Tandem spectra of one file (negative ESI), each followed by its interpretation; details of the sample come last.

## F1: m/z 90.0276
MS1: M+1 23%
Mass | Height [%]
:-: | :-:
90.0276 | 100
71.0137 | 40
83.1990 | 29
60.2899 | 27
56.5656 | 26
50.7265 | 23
Ion formula probably C3H5O3-. The selected precursor is its M+1 isotope peak. RT = 222 s Energy setting: 35.

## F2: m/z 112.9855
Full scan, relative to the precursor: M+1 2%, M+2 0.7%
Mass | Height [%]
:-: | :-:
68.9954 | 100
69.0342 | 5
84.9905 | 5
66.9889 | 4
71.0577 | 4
[M-H]- of C2HF3O2, probably Trifluoroacetic acid, O=C(O)C(F)(F)F. Likely class: Carboxylic acids and derivatives. RT = 223 s Energy setting: 35.
Annotated peaks: 68.9954: CF3- | 84.9905: CF3O-
Possible structures for C2HF3O2 [M-H]- (probability): Trifluoroacetic acid, O=C(O)C(F)(F)F: 0.81 | not listed: 0.19

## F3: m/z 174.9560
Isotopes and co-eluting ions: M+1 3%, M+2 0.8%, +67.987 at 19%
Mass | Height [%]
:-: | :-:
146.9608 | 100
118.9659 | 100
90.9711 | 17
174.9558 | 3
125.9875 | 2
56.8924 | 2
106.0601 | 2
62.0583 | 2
Probably not a sample metabolite as such: calcium adduct ion, CaC3H3O6-. RT = 223 s Energy setting: 35.

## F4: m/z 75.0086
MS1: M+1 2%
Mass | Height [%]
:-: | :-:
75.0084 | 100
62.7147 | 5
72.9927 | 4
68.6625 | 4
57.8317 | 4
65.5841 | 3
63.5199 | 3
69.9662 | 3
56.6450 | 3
Ion C2H3O3-, likely [M-H]- of C2H4O3; structure open. RT = 226 s Energy setting: 35.

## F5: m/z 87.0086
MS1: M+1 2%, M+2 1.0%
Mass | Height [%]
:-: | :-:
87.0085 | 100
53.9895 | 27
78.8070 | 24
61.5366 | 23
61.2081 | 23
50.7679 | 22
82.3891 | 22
The ion is C3H3O3-. May be an in-source fragment. Some main peaks are unassigned, so the spectrum may be mixed. RT = 227 s Energy setting: 35.

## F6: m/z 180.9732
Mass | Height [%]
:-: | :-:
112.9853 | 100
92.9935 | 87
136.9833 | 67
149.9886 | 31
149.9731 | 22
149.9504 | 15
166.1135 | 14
[M-H+HCOONa]- of C2HF3O2, probably Trifluoroacetic acid, O=C(O)C(F)(F)F. This ion alone may not settle the call. The spectrum may be mixed. RT = 228 s Energy setting: 35.
Annotated peaks: 112.9853: C2F3O2- | 136.9833: C2HF3NaO2-

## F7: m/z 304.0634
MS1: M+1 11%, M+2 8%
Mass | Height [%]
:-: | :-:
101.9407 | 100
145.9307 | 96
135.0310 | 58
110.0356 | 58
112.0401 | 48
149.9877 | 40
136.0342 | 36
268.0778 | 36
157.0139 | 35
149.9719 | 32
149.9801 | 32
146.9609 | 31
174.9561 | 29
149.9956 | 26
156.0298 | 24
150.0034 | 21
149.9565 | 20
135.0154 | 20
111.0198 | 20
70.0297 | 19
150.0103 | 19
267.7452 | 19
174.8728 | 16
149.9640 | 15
No confident formula. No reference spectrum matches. RT = 229 s Energy setting: 35.

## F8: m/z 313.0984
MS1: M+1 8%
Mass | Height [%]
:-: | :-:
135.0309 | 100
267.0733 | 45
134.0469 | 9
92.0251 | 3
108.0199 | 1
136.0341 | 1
Ion C11H14N5O6-, likely [M-H]- of C11H15N5O6; structure open. The selected precursor is its M+1 isotope peak. RT = 231 s Energy setting: 35.

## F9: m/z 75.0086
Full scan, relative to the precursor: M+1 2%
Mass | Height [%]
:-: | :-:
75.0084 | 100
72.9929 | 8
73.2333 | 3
The ion is C2H3O3-. A better scan would help confirm this. RT = 232 s Energy setting: 35.

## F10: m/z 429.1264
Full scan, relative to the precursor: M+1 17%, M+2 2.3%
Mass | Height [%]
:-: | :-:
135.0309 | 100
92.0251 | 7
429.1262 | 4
Tentatively O=c1[nH]cnc2c1ncn2C1OC(CO)C(OC2OC(CO)C(O)C(O)C2O)C1O or a related isomer (C16H22N4O10, [M-H]-). Likely class: Purine nucleosides. RT = 232 s Energy setting: 35.
Annotated peaks: 92.0251: C4H2N3- | 135.0309: C5H3N4O- | 429.1262: C16H21N4O10- precursor
Possible structures for C16H22N4O10 [M-H]- (probability): O=c1[nH]cnc2c1ncn2C1OC(CO)C(OC2OC(CO)C(O)C(O)C2O)C1O: 0.14 | not listed: 0.86

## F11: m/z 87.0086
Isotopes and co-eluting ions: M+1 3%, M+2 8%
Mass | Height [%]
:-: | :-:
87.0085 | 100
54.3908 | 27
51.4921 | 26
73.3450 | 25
The ion is C3H3O3-. May be an in-source fragment. RT = 232 s Energy setting: 35.

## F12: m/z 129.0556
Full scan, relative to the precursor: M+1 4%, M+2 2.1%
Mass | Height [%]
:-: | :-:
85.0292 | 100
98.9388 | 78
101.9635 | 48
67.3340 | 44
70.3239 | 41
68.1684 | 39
Ion formula probably C6H9O3-. Some main peaks are unassigned, so the spectrum may be mixed. RT = 233 s Energy setting: 35.

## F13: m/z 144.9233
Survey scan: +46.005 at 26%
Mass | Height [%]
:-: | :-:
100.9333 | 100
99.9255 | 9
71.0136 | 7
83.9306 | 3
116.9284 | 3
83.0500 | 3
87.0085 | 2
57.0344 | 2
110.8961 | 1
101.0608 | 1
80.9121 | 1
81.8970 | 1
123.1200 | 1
Likely inorganic or metal-containing ion. RT = 233 s Energy setting: 35.

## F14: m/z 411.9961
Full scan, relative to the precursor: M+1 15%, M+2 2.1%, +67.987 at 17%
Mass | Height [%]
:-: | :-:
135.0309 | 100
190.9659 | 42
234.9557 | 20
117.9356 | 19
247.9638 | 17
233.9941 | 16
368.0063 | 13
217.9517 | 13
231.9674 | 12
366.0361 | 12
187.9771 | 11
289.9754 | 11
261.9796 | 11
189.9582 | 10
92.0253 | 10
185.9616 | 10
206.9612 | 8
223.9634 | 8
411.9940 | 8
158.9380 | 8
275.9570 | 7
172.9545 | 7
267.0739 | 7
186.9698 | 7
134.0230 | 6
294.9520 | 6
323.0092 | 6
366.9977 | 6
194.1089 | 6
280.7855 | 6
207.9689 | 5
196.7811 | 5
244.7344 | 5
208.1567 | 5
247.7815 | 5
Precursor loses CO2 to 368.0063. No confident formula. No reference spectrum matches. RT = 233 s Energy setting: 35.

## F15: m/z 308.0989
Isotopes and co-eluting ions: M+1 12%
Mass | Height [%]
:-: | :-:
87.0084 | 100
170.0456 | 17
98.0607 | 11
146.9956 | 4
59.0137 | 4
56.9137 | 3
[M-H]- of C11H19NO9; best candidate, uncertain: N-acetylneuraminate, CC(=O)NC1C(O)CC(O)(C(=O)O)OC1C(O)C(O)CO. Likely class: Organooxygen compounds. RT = 233 s Energy setting: 35.
Annotated peaks: 87.0084: C3H3O3- | 98.0607: C5H8NO- | 170.0456: C7H8NO4-
Possible structures for C11H19NO9 [M-H]- (probability): N-acetylneuraminate, CC(=O)NC1C(O)CC(O)(C(=O)O)OC1C(O)C(O)CO: 0.53 | Aceneuramic acid, CC(=O)NC(C(O)CC(=O)C(=O)O)C(O)C(O)C(O)CO: 0.08 | not listed: 0.39

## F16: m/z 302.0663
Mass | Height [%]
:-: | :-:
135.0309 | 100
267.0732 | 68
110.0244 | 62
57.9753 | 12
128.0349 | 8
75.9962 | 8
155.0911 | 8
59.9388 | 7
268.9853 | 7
No confident formula. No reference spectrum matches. The spectrum may be mixed. RT = 235 s Energy setting: 35.

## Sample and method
Sample origin: Homo sapiens
Instrument: Thermo Fusion Tribrid Orbitrap
Preparation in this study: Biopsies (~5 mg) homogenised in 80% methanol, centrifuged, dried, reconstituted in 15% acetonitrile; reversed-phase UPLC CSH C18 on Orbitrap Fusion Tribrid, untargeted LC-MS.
Treatment: none (non-IBD control)
Material: colon biopsy
Clinical group: non-IBD control
Run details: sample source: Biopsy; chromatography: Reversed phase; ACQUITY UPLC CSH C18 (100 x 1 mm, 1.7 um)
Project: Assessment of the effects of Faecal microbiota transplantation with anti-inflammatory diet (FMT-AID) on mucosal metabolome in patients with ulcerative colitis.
